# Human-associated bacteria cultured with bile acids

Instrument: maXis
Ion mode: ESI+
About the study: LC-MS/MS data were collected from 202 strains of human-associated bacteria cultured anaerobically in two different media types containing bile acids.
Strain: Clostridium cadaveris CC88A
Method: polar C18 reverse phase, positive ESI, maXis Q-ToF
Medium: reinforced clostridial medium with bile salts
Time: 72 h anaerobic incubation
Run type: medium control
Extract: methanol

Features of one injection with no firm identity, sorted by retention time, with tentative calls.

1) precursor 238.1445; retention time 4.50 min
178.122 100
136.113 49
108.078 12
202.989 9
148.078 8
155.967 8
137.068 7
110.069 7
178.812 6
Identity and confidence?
C13H20NO3+; most likely C13H19NO3 as [M+H]+. No structure assigned. A better scan would help confirm this.

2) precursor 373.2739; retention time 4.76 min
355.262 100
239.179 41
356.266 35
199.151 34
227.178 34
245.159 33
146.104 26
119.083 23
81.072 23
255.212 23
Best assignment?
The ion is C24H37O3+.

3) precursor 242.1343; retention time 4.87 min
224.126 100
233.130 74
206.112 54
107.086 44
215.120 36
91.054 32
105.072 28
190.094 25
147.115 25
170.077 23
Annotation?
Losses from the precursor: 2 H2O to 206.112. Low-mass fragments fit 107.086 C8H11+.

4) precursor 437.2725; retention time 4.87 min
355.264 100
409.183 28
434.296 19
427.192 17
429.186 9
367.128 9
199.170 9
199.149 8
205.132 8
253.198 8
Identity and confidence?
Tentative composition C25H41O4S+. A better scan would help confirm this.

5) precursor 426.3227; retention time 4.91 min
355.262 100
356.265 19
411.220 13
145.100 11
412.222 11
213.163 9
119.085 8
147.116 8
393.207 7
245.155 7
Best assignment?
Tentatively cholic acid, CC(CCC(=O)O)C1CCC2C3C(O)CC4CC(O)CCC4(C)C3CC(O)C12C or a related isomer (C24H40O5, [M+NH4]+). This ion alone may not settle the call.

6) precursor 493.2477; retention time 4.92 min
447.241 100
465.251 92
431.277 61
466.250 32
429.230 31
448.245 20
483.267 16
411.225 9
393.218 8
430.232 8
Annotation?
Tentative composition C27H33N4O5+. A better scan would help confirm this.

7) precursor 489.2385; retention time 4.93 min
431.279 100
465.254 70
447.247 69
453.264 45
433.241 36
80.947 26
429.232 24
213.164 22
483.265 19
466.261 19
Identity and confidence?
No annotation.

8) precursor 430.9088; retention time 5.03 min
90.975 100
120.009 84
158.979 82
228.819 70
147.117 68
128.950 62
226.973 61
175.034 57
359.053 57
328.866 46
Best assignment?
Reads as inorganic or metal-containing ion.

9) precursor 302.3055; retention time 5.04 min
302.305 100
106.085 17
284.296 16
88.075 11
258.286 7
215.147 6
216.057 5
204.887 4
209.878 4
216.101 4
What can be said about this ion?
The ion is C18H40NO2+.

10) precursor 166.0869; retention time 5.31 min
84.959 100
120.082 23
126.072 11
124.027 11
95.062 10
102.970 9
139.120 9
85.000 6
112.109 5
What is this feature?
The ion is C9H12NO2+. Much of the strong signal is not assigned to this ion.

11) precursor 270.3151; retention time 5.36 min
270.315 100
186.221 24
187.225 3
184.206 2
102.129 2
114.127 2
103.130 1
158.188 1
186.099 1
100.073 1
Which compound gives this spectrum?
The ion is C18H40N+. A better scan would help confirm this.

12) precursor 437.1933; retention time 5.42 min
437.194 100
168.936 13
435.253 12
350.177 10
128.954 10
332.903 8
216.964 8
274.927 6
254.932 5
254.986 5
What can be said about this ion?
Tentative composition C24H30NaO6+. A better scan would help confirm this.

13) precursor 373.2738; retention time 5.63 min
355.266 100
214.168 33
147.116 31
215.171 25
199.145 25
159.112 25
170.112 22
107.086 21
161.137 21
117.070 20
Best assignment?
Fragment formulas: 147.116 C11H15+, 107.086 C8H11+. The ion is C24H37O3+. Much of the strong signal is not assigned to this ion.

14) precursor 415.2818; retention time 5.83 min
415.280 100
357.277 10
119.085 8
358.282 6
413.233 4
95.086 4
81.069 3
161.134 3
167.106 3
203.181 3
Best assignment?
Tentatively ChenoDeoxyCholic acid, CC(CCC(=O)O)C1CCC2C3C(O)CC4CC(O)CCC4(C)C3CCC12C or a related isomer (C24H40O4, [M+Na]+).
Chance of each structure for C24H40O4 [M+Na]+: Deoxycholic acid, CC(CCC(=O)O)C1CCC2C3CCC4CC(O)CCC4(C)C3CC(O)C12C: 0.10; 1beta,3alpha-Dihydroxy-5beta-cholan-24-oic Acid, CC(CCC(=O)O)C1CCC2C3CCC4CC(O)CC(O)C4(C)C3CCC12C: 0.05; ChenoDeoxyCholic acid, CC(CCC(=O)O)C1CCC2C3C(O)CC4CC(O)CCC4(C)C3CCC12C: 0.04; Hyodeoxycholic acid, CC(CCC(=O)O)C1CCC2C3CC(O)C4CC(O)CCC4(C)C3CCC12C: 0.04; not listed: 0.77

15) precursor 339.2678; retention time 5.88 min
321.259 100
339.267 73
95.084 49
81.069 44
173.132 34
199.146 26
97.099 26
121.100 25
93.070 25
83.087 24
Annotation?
The ion is C24H35O+. A better scan would help confirm this.
Chance of each structure for C24H34O [M+H]+: CC12CCC3C(CCC4CC(=C5C=CC=C5)CCC43C)C1CCC2O: 0.12; not listed: 0.88

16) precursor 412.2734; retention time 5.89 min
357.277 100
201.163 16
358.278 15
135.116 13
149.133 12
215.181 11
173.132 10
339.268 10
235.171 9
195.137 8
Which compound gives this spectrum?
Low-mass fragments fit 173.132 C13H17+, 149.133 C11H17+.

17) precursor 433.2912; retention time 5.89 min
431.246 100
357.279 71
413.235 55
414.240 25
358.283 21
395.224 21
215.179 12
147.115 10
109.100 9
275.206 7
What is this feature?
The ion is C24H42NaO5+. This ion alone may not settle the call. Much of the strong signal is not assigned to this ion.

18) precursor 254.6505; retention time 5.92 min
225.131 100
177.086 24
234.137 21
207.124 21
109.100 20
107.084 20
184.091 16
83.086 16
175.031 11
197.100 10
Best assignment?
No annotation.

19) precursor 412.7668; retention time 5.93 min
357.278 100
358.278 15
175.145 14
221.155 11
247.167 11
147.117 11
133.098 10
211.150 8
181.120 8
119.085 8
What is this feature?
Low-mass fragments fit 147.117 C11H15+, 119.085 C9H11+.

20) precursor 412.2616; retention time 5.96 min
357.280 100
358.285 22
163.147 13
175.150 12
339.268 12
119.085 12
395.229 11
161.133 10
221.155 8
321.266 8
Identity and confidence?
Low-mass fragments fit 163.147 C12H19+, 161.133 C12H17+, 119.085 C9H11+.

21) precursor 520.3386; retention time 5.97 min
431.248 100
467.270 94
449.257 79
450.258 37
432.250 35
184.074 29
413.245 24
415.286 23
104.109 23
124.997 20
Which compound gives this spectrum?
Peaks explained: 415.286 C26H39O4+, 184.074 C5H15NO4P+. Tentative composition C26H51NO7P+. Much of the strong signal is not assigned to this ion.

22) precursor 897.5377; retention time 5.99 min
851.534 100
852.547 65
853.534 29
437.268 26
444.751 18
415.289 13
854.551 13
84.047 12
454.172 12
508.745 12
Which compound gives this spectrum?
Losses from the precursor: CH2O2 to 851.534.

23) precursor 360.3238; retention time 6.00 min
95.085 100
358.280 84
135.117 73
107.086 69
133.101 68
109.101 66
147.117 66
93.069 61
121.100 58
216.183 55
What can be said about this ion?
Tentative composition C24H42NO+. A better scan would help confirm this.

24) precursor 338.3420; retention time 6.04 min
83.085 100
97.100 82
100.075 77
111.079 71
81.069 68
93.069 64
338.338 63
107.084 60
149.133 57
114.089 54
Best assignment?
Ranked ion formulas (unconfirmed): C22H44NO+ (score 0.91, explains 48%). The first would be C22H43NO as [M+H]+. Under C22H44NO+: fragments: 100.075 C5H10NO+, 97.100 C7H13+, 93.069 C7H9+, 83.085 C6H11+.

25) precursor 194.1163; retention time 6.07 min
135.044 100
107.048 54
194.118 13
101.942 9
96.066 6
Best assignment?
Tentative composition C11H16NO2+. A better scan would help confirm this.

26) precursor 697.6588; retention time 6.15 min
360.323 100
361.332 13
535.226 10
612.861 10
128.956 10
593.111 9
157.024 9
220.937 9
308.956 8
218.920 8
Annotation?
Tentative composition C44H86N2NaO2+. A better scan would help confirm this.

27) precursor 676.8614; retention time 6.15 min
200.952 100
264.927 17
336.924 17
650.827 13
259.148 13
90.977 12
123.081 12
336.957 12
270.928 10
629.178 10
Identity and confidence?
Reads as inorganic or metal-containing ion.

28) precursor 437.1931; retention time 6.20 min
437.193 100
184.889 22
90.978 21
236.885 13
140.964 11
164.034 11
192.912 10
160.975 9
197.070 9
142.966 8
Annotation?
Tentative composition C24H30NaO6+. A better scan would help confirm this.

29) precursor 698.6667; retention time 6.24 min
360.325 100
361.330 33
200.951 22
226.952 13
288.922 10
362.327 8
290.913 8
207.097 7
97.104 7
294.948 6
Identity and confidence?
Tentative composition C43H88NO5+.

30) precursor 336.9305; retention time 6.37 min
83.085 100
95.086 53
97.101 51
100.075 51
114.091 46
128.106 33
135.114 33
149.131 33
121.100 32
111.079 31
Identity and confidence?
Low-mass fragments fit 97.101 C7H13+, 95.086 C7H11+, 83.085 C6H11+.

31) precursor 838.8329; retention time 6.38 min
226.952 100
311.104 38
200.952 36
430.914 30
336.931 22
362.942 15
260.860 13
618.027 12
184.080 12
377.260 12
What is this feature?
Likely salt cluster ion: C9H8O17F12P2Na7+. A better scan would help confirm this.

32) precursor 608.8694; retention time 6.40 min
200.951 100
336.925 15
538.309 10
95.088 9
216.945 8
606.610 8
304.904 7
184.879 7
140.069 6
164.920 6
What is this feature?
Reads as inorganic or metal-containing ion.

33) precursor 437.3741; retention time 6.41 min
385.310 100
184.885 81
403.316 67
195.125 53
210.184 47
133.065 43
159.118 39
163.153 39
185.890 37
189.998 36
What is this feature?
Low-mass fragments fit 159.118 C12H15+.

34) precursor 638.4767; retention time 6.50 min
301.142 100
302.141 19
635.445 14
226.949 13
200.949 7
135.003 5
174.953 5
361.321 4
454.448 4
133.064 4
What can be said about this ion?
Tentative composition C33H69NO8P+. A better scan would help confirm this.
